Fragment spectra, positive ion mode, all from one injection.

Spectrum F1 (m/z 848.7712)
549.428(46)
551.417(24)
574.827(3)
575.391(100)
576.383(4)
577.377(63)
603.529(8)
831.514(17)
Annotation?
Tentative composition C53H102NO6+. Some main peaks are unassigned, so the spectrum may be mixed. tR 9.8 min.

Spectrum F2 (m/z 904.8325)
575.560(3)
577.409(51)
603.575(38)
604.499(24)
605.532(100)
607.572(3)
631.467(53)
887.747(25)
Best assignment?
Tentative composition C57H110NO6+. Some main peaks are unassigned, so the spectrum may be mixed. tR 10.2 min.

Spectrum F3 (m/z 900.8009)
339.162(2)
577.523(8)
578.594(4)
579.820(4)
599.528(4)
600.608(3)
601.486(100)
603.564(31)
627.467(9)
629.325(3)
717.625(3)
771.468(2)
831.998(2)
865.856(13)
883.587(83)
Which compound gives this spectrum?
Tentative composition C57H106NO6+. tR 9.7 min.
Annotated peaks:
- 577.523 C37H69O4+
- 601.486 C38H65O5+

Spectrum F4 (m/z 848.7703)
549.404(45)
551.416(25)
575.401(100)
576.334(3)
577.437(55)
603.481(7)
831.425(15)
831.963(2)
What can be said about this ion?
Tentative composition C53H102NO6+. Some main peaks are unassigned, so the spectrum may be mixed. tR 8.7 min.

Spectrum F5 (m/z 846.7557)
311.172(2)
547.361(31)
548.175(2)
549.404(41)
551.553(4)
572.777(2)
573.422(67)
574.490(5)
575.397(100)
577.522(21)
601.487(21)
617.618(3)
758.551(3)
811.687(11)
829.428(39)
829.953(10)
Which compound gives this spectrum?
Tentative composition C53H100NO6+. Some main peaks are unassigned, so the spectrum may be mixed. tR 6.8 min.

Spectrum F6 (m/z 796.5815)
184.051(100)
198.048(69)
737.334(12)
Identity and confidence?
Tentative composition C45H83NO8P+. tR 13.6 min.

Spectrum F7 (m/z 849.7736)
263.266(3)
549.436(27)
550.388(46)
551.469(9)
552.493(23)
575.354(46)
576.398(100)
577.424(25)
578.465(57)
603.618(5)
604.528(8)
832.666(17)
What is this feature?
Tentative composition C53H102NO6+. The selected precursor is its M+1 isotope peak. tR 7.4 min.

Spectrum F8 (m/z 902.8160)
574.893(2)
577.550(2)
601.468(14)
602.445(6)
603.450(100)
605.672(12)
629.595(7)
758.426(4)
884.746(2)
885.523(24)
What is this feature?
Tentative composition C57H108NO6+. Some main peaks are unassigned, so the spectrum may be mixed. tR 0.8 min.

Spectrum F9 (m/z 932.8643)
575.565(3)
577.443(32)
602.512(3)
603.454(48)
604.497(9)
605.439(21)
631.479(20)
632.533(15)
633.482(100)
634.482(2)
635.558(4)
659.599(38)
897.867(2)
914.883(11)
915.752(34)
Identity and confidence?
Tentative composition C59H114NO6+. Some main peaks are unassigned, so the spectrum may be mixed. tR 18.9 min.

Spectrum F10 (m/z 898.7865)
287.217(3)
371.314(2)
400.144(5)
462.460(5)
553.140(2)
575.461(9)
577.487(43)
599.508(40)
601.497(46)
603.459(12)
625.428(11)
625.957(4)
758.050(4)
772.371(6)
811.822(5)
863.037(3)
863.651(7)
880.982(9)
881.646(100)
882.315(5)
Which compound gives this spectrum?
Tentative composition C57H104NO6+. Some main peaks are unassigned, so the spectrum may be mixed. tR 6.9 min.

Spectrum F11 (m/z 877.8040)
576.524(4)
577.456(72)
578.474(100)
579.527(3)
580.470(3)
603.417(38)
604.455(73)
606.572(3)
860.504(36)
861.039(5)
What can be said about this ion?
Tentative composition C55H106NO6+. The selected precursor is its M+1 isotope peak. tR 4.2 min.

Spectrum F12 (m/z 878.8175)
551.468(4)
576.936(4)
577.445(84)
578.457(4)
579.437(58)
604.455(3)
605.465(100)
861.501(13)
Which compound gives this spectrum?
Tentative composition C55H108NO6+. Some main peaks are unassigned, so the spectrum may be mixed. tR 18.5 min.

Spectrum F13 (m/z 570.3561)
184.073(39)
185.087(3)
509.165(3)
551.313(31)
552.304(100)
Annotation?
Tentative composition C30H53NO7P+. Some main peaks are unassigned, so the spectrum may be mixed. tR 4.1 min.

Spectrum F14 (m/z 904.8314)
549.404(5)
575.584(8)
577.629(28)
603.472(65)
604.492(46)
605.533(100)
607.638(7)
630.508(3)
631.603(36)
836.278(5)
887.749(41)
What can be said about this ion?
Tentative composition C57H110NO6+. tR 9.0 min.
Annotated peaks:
- 577.629 C40H81O+
- 607.638 C41H83O2+
- 631.603 C42H79O3+

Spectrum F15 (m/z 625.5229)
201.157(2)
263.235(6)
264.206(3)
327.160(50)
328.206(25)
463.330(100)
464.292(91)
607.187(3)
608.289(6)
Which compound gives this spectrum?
Tentative composition C41H69O4+. Some main peaks are unassigned, so the spectrum may be mixed. tR 15.7 min.

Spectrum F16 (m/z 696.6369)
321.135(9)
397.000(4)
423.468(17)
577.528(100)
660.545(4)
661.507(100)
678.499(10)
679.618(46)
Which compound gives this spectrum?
Reads as inorganic or metal-containing ion. tR 18.0 min.

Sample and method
Species: Mus musculus
MS platform: LTQ-FT Thermo Scientific
Method: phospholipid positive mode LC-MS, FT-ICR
Material: hepatocyte lipid droplets
Genotype: wild type
Treatment: fed high-fat diet
Title: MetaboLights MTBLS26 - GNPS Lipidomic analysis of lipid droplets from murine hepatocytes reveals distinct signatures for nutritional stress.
Keywords: murine
